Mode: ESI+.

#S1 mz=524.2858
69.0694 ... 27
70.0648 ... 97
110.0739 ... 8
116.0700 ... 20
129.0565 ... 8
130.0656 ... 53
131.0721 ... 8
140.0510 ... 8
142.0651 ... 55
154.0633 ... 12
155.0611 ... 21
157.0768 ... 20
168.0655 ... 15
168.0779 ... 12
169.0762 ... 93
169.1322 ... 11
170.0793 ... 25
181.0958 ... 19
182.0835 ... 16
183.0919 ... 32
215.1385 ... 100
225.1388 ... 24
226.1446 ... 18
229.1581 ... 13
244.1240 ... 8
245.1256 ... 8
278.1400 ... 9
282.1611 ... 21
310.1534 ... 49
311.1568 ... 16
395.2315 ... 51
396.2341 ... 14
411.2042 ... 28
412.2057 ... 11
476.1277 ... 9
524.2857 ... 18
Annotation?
Fragments with one fitting formula: 168.0655 C8H10NO3+, 157.0768 C10H9N2+, 155.0611 C10H7N2+, 142.0651 C10H8N+, 130.0656 C9H8N+, 116.0700 C5H10NO2+, 70.0648 C4H8N+, 69.0694 C5H9+. Commonly read as 130.0656 (indole methylene), 70.0648 (proline immonium), though other structures fit. Retention 10.4 min.

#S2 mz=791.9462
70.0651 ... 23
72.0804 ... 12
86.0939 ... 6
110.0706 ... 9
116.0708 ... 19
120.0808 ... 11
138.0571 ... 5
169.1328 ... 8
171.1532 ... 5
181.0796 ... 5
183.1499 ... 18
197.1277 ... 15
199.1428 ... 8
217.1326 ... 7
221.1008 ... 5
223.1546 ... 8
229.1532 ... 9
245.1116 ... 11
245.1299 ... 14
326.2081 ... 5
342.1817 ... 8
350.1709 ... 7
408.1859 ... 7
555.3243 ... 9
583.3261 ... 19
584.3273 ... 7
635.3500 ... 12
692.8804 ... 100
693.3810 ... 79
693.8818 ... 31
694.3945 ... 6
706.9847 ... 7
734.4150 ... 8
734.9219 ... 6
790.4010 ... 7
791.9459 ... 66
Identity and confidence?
Fragments with one fitting formula: 120.0808 C8H10N+, 116.0708 C5H10NO2+, 72.0804 C4H10N+, 70.0651 C4H8N+. Commonly read as 70.0651 (proline immonium), though other structures fit. Retention 10.4 min.

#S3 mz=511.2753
61.0099 ... 4
70.0650 ... 100 C4H8N+
72.0809 ... 4 C4H10N+
73.0406 ... 3
74.0604 ... 3
84.0422 ... 6
86.0968 ... 7 C5H12N+
91.0536 ... 9 C7H7+
102.0583 ... 5
105.0330 ... 3
116.0701 ... 21 C5H10NO2+
117.0771 ... 8
120.0805 ... 3
127.0849 ... 5
129.0535 ... 3
156.0433 ... 3
157.0101 ... 4
158.0782 ... 5
169.1370 ... 3
174.0544 ... 5 C10H8NO2+
226.1187 ... 3
228.1384 ... 5 C15H18NO+
239.1426 ... 4
272.1286 ... 3
283.1271 ... 18
284.1298 ... 4
337.1276 ... 3
355.1657 ... 4
406.2265 ... 4
440.2267 ... 3
453.2023 ... 3
What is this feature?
Ion C24H39N4O8+, likely [M+H]+ of C24H38N4O8; structure open. A better scan would help confirm this. Retention 10.3 min.

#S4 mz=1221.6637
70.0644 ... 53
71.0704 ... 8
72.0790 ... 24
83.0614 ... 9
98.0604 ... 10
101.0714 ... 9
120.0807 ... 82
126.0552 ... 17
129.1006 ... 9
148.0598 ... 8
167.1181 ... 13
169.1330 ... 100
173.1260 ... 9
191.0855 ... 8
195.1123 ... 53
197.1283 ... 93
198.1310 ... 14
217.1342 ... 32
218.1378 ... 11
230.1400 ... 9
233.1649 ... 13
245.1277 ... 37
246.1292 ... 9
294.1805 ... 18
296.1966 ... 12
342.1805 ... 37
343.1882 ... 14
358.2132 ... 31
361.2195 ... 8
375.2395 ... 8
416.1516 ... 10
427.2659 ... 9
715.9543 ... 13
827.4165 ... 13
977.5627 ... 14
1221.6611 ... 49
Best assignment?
Fragments with one fitting formula: 167.1181 C9H15N2O+, 126.0552 C6H8NO2+, 120.0807 C8H10N+, 101.0714 C4H9N2O+, 98.0604 C5H8NO+. Commonly read as 120.0807 (phenylalanine immonium), though other structures fit. Retention 10.3 min.

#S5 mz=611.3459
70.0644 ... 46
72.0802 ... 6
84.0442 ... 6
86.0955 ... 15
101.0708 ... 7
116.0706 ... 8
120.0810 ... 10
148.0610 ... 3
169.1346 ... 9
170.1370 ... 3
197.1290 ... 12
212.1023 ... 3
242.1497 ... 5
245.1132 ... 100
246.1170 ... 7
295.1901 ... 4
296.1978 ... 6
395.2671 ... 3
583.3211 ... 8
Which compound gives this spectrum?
Fragments with one fitting formula: 120.0810 C8H10N+, 116.0706 C5H10NO2+, 101.0708 C4H9N2O+, 84.0442 C4H6NO+, 72.0802 C4H10N+. Retention 10.3 min.

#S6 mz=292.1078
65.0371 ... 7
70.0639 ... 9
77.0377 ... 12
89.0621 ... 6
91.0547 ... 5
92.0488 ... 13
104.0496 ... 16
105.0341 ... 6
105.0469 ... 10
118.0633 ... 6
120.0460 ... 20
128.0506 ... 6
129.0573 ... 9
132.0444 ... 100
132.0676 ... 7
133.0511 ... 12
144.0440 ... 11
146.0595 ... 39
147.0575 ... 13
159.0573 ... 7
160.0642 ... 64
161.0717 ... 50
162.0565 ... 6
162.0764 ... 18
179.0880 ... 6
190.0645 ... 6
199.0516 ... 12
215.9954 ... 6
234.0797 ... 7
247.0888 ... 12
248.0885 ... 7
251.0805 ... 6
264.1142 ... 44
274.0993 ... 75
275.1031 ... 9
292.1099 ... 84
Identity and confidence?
Losses from the precursor: CO to 264.1142. Fragments with one fitting formula: 133.0511 C6H5N4+, 104.0496 C7H6N+, 91.0547 C7H7+. Retention 10.3 min.

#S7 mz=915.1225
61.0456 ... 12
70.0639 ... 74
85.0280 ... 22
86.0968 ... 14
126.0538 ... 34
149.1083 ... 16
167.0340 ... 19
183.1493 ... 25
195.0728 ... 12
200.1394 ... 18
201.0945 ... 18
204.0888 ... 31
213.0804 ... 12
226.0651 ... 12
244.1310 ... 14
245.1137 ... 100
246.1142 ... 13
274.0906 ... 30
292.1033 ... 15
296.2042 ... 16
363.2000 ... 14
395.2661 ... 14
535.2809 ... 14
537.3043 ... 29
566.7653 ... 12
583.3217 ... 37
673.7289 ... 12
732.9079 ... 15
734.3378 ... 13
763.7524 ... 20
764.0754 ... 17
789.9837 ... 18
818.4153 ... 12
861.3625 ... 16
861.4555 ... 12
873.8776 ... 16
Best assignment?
Fragments with one fitting formula: 86.0968 C5H12N+, 85.0280 C4H5O2+. Retention 10.3 min.

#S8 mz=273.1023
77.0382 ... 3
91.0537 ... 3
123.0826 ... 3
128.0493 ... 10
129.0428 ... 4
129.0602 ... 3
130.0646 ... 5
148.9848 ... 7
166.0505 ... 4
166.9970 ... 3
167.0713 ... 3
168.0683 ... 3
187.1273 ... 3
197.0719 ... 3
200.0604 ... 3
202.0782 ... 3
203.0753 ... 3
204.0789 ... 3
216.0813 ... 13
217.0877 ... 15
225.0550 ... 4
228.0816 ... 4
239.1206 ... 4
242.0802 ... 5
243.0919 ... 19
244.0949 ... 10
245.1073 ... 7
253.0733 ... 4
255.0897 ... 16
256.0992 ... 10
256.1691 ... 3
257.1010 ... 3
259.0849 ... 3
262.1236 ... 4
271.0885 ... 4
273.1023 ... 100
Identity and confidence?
Ion C18H13N2O+, likely [M+H]+ of C18H12N2O; structure open. Retention 10.4 min.

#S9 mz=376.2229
58.0645 ... 12 C3H8N+
69.0698 ... 9 C5H9+
70.0646 ... 94 C4H8N+
79.0518 ... 11
84.0453 ... 11 C4H6NO+
86.0947 ... 18
91.0555 ... 57
97.0641 ... 11 C6H9O+
98.0594 ... 10 C5H8NO+
105.0692 ... 24 C8H9+
106.0654 ... 25 C7H8N+
109.0852 ... 9
116.0724 ... 19
118.0659 ... 45 C8H8N+
118.0865 ... 20 C5H12NO2+
129.0689 ... 11
130.0643 ... 82 C9H8N+
130.0739 ... 10
131.0693 ... 13
132.0773 ... 11 C4H10N3O2+
145.0898 ... 9
146.0600 ... 10 C9H8NO+
158.0600 ... 10 C10H8NO+
173.1282 ... 10 C8H17N2O2+
174.1282 ... 96 C12H16N+
175.1308 ... 30
183.1141 ... 9
185.1103 ... 9
201.1231 ... 12 C9H17N2O3+
217.1304 ... 14
231.1495 ... 88 C14H19N2O+
259.1430 ... 37
263.1392 ... 100 C14H19N2O3+
264.1383 ... 18 C18H18NO+
358.1828 ... 9
376.2242 ... 25 C20H30N3O4+ (precursor)
Identity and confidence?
Ion formula probably C20H30N3O4+. Likely class: Carboxylic acids and derivatives. A better scan would help confirm this. Retention 10.3 min.

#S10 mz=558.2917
70.0646 ... 100 C4H8N+
71.0680 ... 10
72.0803 ... 19 C4H10N+
83.0598 ... 6 C4H7N2+
84.0440 ... 15 C4H6NO+
84.0785 ... 11
86.0962 ... 10 C5H12N+
87.1001 ... 6
110.0725 ... 10
116.0715 ... 28 C5H10NO2+
117.0746 ... 10
136.0741 ... 9
142.0551 ... 7
155.0811 ... 16 C7H11N2O2+
165.1369 ... 6
167.0586 ... 20 C8H9NO3+•
171.1499 ... 7 C9H19N2O+
182.0576 ... 7
183.0771 ... 44 C8H11N2O3+
183.1505 ... 8
184.0810 ... 15
190.0669 ... 8
229.1550 ... 65 C11H21N2O3+
230.1611 ... 11
234.1427 ... 7
243.1337 ... 6 C11H19N2O4+
244.1726 ... 7
259.1456 ... 6
296.1000 ... 12 C11H14N5O5+
302.1566 ... 8
324.1015 ... 6
359.7545 ... 10
388.2458 ... 6
401.1689 ... 6
495.2647 ... 7
534.2786 ... 7
What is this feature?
Ion C28H40N5O7+, likely [M+H]+ of C28H39N5O7; structure open. A better scan would help confirm this. Retention 10.3 min.

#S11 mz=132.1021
46.9862 ... 12
57.0564 ... 10
69.0687 ... 11
73.0649 ... 8 C4H9O+ (C2H5NO lost)
83.9963 ... 13
86.0957 ... 100 C5H12N+ (CH2O2 lost)
87.0689 ... 4
88.0122 ... 6
89.1171 ... 8
90.9786 ... 6
90.9892 ... 8
115.0536 ... 8
132.0994 ... 7
What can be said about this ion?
Ion C6H14NO2+, likely [M+H]+ of C6H13NO2; structure open. Likely class: Carboxylic acids and derivatives. A better scan would help confirm this. Retention 10.3 min.
Candidates for C6H13NO2 [M+H]+, with the chance of each: Isoleucine, CCC(C)C(N)C(=O)O 0.30; Norleucine, CCCCC(N)C(=O)O 0.08; Leucine, CC(C)CC(N)C(=O)O 0.07; other 0.55

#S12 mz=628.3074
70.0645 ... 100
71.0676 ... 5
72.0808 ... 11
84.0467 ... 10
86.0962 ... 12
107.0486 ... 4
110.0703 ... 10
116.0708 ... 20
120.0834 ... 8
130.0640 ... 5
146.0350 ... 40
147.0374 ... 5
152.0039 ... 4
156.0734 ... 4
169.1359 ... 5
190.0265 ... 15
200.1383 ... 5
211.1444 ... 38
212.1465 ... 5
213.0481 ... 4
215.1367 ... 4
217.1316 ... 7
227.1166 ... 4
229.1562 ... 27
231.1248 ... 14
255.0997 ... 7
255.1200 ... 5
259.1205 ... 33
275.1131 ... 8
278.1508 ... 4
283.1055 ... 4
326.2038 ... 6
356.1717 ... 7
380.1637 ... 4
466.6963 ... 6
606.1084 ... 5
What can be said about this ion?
Fragments with one fitting formula: 116.0708 C5H10NO2+, 86.0962 C5H12N+, 72.0808 C4H10N+, 70.0645 C4H8N+. Commonly read as 70.0645 (proline immonium), though other structures fit. Retention 10.4 min.

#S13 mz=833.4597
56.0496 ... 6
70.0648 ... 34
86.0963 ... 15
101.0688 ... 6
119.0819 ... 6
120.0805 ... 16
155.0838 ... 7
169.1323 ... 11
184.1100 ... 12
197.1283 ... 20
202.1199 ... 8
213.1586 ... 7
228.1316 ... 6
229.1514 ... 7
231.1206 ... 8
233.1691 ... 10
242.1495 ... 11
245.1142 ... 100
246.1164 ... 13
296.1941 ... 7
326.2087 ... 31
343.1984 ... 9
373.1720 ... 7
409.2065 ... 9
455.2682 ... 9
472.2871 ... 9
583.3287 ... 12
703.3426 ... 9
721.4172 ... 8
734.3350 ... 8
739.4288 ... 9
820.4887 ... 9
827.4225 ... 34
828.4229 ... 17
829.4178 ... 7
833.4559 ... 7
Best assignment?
Fragments with one fitting formula: 120.0805 C8H10N+, 119.0819 C4H11N2O2+, 86.0963 C5H12N+, 70.0648 C4H8N+, 56.0496 C3H6N+. Commonly read as 120.0805 (phenylalanine immonium), 70.0648 (proline immonium), though other structures fit. Retention 10.4 min.

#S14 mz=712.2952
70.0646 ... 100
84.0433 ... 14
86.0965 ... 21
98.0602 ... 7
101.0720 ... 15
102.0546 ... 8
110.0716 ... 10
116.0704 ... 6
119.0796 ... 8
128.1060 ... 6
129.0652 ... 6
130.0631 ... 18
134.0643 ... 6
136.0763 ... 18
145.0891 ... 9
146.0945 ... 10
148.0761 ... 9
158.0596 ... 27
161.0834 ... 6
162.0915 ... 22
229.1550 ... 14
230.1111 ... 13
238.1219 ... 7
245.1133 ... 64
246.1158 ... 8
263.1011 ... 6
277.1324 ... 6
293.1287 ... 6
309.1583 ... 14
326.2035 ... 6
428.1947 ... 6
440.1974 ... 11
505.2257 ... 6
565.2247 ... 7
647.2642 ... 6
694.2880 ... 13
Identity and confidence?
Fragments with one fitting formula: 136.0763 C8H10NO+, 116.0704 C5H10NO2+, 110.0716 C5H8N3+, 102.0546 C4H8NO2+, 98.0602 C5H8NO+, 86.0965 C5H12N+, 70.0646 C4H8N+. Commonly read as 136.0763 (tyrosine immonium), 86.0965 (leucine or isoleucine immonium), 70.0646 (proline immonium), though other structures fit. Retention 10.3 min.

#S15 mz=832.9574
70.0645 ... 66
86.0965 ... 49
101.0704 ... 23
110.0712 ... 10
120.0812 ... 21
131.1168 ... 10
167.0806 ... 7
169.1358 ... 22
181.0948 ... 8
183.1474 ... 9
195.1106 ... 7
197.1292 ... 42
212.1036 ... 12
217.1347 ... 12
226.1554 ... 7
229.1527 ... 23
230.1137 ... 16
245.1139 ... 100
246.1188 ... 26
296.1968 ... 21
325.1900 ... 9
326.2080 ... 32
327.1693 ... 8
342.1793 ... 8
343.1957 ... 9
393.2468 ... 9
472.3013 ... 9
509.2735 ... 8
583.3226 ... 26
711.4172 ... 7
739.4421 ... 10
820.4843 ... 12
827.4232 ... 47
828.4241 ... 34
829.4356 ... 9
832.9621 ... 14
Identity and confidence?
Fragments with one fitting formula: 120.0812 C8H10N+, 110.0712 C5H8N3+, 101.0704 C4H9N2O+, 86.0965 C5H12N+, 70.0645 C4H8N+. Commonly read as 120.0812 (phenylalanine immonium), 86.0965 (leucine or isoleucine immonium), 70.0645 (proline immonium), though other structures fit. Retention 10.4 min.

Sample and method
Species: Pseudomonas aeruginosa
Instrument: timsTOF Pro
Sample metadata: material: bacterial cell pellet; strain: isolate ZG8038581181; medium: LB medium; extract: methanol; method: reversed-phase C18 LC-MS, ESI positive, timsTOF Pro; time: grown to OD600 about 2
Data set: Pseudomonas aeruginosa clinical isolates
Tags: Pseudomonas aeruginosa
